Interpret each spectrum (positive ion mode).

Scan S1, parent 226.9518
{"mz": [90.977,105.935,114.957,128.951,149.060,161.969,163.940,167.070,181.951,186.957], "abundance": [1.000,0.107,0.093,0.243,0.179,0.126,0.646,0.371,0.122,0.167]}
Likely inorganic or metal-containing ion. Retention time: 189 s.

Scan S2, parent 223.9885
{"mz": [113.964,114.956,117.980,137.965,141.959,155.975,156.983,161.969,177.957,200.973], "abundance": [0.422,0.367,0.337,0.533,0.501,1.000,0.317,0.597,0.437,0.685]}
Likely inorganic or metal-containing ion. Retention time: 189 s.

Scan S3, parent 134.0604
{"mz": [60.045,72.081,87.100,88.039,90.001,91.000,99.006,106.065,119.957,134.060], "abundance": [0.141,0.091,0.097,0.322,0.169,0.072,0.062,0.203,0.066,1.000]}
Ion C8H8NO+, likely [M+H]+ of C8H7NO; structure open. Retention time: 190 s.

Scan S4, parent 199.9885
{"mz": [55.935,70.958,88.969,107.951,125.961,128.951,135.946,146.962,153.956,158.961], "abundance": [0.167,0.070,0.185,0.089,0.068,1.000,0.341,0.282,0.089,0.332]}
Likely inorganic or metal-containing ion. Retention time: 192 s.

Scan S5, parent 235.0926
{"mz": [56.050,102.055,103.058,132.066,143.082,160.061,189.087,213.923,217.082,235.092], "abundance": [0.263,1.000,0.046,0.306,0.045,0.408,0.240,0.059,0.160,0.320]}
[M+H]+ of C8H14N2O6, probably Ethylenediaminetriacetic acid, O=C(O)CNCCN(CC(=O)O)CC(=O)O. Likely class: Carboxylic acids and derivatives. Retention time: 194 s.
Peaks: 56.050 C3H6N+; 102.055 C4H8NO2+ (piece *CCNCC(=O)O); 132.066 C5H10NO3+; 143.082 C6H11N2O2+ (loss of C2H4O4); 160.061 C6H10NO4+ (piece *CCN(CC(=O)O)CC(=O)O); 189.087 C7H13N2O4+ (loss of CH2O2); 217.082 C8H13N2O5+ (loss of H2O); 235.092 precursor
Candidates for C8H14N2O6 [M+H]+, with the chance of each: Ethylenediaminetriacetic acid, O=C(O)CNCCN(CC(=O)O)CC(=O)O, p=0.71; something else, p=0.29

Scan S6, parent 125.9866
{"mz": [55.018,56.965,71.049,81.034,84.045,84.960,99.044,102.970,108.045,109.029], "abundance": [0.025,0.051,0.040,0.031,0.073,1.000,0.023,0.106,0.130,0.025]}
Likely calcium adduct ion: CaC3H4NO2+. Retention time: 194 s.

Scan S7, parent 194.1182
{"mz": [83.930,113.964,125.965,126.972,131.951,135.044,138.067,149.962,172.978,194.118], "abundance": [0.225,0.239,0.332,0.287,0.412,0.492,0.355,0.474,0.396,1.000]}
Ion formula probably C11H16NO2+. This spectrum alone may not be enough to confirm it. Some main peaks are unassigned, so the spectrum may be mixed. Retention time: 196 s.

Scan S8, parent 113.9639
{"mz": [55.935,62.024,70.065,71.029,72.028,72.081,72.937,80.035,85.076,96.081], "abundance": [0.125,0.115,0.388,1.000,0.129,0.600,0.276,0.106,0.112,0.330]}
Likely iron adduct ion: FeC2H4NO+. A better scan would help confirm this. Retention time: 196 s.

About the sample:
Species: Homo sapiens
Acquired on: Q Exactive
Study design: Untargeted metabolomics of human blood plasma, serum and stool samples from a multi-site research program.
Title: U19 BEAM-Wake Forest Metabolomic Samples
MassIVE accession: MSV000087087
